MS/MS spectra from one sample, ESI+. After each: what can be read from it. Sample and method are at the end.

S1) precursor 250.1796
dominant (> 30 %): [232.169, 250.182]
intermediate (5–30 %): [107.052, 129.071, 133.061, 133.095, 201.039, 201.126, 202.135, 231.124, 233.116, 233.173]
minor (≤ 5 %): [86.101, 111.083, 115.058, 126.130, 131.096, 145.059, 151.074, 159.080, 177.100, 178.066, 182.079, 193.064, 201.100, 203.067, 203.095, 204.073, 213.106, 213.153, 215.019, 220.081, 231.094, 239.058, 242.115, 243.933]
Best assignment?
Neutral losses: H2O to 232.169. Ranked ion formulas (unconfirmed): C15H24NO2+ (20% of fragment height). The first would be C15H23NO2 as [M+H]+. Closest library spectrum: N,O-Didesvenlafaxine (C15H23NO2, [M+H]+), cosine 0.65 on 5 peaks; too weak to name it. tR 2.3 min.

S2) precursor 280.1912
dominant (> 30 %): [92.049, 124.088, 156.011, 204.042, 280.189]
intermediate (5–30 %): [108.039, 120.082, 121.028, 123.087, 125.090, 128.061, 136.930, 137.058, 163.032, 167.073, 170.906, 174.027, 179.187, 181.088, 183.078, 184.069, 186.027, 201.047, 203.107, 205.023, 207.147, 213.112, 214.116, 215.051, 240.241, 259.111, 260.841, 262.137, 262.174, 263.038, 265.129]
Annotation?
Best ion formula, uncertain: C16H26NO3+. tR 2.3 min.

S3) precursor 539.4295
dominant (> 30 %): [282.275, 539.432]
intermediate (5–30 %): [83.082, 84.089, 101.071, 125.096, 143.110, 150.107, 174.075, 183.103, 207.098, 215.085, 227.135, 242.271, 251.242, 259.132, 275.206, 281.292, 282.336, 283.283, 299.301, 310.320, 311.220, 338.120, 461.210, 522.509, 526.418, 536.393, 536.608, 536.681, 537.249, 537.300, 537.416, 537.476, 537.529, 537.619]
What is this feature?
Best ion formula, uncertain: C32H59O6+. The call may need more than this one scan. Some main peaks are unassigned, so the spectrum may be mixed. tR 8.7 min.

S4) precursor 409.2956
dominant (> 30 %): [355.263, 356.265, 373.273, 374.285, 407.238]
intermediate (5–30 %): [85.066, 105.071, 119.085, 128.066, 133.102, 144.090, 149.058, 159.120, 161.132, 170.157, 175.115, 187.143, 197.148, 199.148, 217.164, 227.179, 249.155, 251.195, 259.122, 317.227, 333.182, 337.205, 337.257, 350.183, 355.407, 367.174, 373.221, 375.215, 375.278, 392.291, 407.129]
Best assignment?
C24H41O5+; most likely C24H40O5 as [M+H]+. No structure assigned. tR 4.4 min.

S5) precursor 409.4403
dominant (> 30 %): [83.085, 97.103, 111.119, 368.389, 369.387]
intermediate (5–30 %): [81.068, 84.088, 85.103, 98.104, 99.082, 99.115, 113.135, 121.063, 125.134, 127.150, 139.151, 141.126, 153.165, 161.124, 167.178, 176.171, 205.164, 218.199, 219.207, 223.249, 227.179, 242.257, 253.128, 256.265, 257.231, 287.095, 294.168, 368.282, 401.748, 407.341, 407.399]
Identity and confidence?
Low-mass fragments fit 153.165 C11H21+, 83.085 C6H11+. No formula scored well. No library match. tR 9.5 min.

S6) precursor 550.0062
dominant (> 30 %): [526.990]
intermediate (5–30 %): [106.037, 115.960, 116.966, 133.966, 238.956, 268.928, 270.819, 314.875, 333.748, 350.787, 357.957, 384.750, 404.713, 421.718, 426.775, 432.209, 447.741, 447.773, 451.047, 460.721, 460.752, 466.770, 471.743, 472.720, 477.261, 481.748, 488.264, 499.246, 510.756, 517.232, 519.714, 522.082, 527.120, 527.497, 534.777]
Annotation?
Likely inorganic or metal-containing ion. (p = 0.65). tR 11.2 min.

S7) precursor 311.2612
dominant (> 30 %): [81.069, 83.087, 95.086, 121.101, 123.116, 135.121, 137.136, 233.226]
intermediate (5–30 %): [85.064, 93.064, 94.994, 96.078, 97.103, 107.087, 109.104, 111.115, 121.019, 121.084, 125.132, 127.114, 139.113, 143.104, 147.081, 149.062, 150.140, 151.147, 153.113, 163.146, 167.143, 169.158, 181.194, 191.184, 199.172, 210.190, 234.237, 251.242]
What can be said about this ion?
Low-mass fragments fit 95.086 C7H11+. No formula scored well. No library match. tR 6.9 min.

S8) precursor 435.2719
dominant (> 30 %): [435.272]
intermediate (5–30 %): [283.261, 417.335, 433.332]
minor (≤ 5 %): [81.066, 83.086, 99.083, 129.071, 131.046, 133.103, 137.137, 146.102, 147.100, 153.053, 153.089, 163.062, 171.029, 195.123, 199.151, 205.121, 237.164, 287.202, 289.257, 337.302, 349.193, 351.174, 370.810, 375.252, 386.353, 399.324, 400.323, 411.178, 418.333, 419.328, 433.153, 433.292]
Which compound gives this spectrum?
Neutral losses: C2H4O2 to 375.252. Low-mass fragments fit 83.086 C6H11+. No formula scored well. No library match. tR 7.5 min.

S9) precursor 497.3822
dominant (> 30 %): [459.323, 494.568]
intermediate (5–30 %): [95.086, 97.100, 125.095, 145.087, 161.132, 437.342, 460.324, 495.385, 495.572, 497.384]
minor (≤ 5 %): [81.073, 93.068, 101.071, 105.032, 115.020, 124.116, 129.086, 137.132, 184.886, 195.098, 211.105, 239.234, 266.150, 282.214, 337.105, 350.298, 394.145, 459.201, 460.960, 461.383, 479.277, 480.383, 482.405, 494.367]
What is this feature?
Low-mass fragments fit 161.132 C12H17+, 145.087 C7H13O3+, 95.086 C7H11+. No formula scored well. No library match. tR 8.0 min.

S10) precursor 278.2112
dominant (> 30 %): [260.202 [C17H26NO+], 278.211 [C17H28NO2+ precursor]]
intermediate (5–30 %): [121.064 [C8H9O+], 147.079, 215.143 [C15H19O+], 258.085, 261.205, 267.090]
minor (≤ 5 %): [107.050 [C7H7O+], 135.085, 148.082, 159.084, 173.097, 177.008, 207.080, 216.123, 216.146, 247.063, 258.057, 262.030, 268.089, 276.109]
What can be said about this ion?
[M+H]+ of C17H27NO2; best candidate, uncertain: Venlafaxine, COc1ccc(C(CN(C)C)C2(O)CCCCC2)cc1. This scan alone may not settle the call. (p = 0.54). tR 3.1 min.
Possible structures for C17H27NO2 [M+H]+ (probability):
  Venlafaxine, COc1ccc(C(CN(C)C)C2(O)CCCCC2)cc1 (0.54)
  not listed (0.46)

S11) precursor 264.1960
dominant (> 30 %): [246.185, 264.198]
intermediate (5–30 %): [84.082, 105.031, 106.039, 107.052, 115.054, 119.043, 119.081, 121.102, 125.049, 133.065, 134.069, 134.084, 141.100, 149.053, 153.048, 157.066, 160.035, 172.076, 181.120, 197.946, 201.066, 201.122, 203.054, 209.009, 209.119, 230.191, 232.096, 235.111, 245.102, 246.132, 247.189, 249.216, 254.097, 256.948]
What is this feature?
Neutral losses: H2O to 246.185. No formula scored well. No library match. tR 2.4 min.

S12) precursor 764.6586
dominant (> 30 %): [101.071, 283.263 [C18H35O2+], 764.664 [C43H90NO9+ precursor]]
intermediate (5–30 %): [102.074, 284.269, 706.141, 706.477, 707.163, 761.579, 762.512, 762.612]
minor (≤ 5 %): [173.123, 177.110, 189.167, 214.072, 225.119, 226.952, 230.051, 300.175, 356.869, 365.145, 367.219, 371.686, 388.989, 469.294, 546.037, 559.435, 559.512, 705.475, 706.846, 761.613, 763.002]
What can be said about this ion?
Tentatively CCCCCCCCCCCCCCCC(=O)OCCOCCOCCOCCOCCOCCOCCOCCCCCCCCCCCCC or a related isomer (C43H86O9, [M+NH4]+). (p = 0.70). tR 10.5 min.
Possible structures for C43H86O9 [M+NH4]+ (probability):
  CCCCCCCCCCCCCCCC(=O)OCCOCCOCCOCCOCCOCCOCCOCCCCCCCCCCCCC (0.70)
  not listed (0.30)

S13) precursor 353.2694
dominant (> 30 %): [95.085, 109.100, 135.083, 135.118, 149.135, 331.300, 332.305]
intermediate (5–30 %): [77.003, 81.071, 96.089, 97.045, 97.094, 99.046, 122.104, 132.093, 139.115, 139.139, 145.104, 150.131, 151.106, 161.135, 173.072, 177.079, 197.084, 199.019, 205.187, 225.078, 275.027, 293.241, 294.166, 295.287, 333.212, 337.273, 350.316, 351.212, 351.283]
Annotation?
Low-mass fragments fit 135.118 C10H15+, 95.085 C7H11+. No formula scored well. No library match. tR 7.0 min.

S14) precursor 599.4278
dominant (> 30 %): [315.156 [C17H24NaO4+], 599.430 [C35H60NaO6+ precursor]]
intermediate (5–30 %): [185.117 [C10H17O3+], 312.313, 316.159, 317.172 [C17H26NaO4+], 596.377, 597.503]
minor (≤ 5 %): [81.074, 99.078, 117.085, 121.104, 133.064 [C9H9O+], 143.058, 159.139, 191.075, 203.113, 217.125, 235.207, 258.159, 261.193, 305.172 [C16H26NaO4+], 313.322, 334.184, 343.214, 356.167, 447.296, 448.298, 454.037, 493.984, 559.406, 582.442, 596.463, 596.603, 597.397, 597.473]
What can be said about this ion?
Best ion formula, uncertain: C35H60NaO6+. (p = 0.57). tR 9.4 min.

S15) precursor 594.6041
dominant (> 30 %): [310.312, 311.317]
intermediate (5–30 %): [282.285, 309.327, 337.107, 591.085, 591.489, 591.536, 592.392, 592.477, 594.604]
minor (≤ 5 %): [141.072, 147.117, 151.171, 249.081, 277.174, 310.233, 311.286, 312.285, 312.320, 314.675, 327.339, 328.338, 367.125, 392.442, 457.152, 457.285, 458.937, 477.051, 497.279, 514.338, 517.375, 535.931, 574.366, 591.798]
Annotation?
Best ion formula, uncertain: C38H77N2O2+. What was isolated is the M+1 isotope of that ion. (p = 0.65). tR 10.9 min.

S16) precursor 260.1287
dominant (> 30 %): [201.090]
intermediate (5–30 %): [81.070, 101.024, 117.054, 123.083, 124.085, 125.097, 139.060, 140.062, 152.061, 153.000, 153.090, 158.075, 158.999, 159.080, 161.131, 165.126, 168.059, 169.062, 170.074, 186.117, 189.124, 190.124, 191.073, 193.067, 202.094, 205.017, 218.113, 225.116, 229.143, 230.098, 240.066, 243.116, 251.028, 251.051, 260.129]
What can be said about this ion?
Best ion formula, uncertain: C15H18NO3+. tR 2.3 min.

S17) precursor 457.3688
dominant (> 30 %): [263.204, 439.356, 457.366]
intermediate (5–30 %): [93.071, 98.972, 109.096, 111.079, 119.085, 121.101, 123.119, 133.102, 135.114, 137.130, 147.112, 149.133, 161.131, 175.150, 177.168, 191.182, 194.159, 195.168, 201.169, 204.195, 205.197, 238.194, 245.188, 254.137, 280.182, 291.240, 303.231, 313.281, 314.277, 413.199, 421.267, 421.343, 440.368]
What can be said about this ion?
Composition C30H49O3+; not identified further. tR 5.6 min.

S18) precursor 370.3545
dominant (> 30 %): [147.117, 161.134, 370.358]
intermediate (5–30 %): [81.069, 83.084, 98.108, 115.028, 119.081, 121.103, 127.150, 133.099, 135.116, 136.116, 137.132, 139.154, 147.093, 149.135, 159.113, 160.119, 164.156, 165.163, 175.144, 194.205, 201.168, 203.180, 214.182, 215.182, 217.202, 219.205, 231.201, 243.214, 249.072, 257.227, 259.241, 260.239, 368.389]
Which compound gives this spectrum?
Best ion formula, uncertain: C27H45+. What was isolated is the M+1 isotope of that ion. tR 9.6 min.

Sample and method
Organism: Homo sapiens
Acquired on: maXis
Material: feces
Project: Danone fermentation study
MassIVE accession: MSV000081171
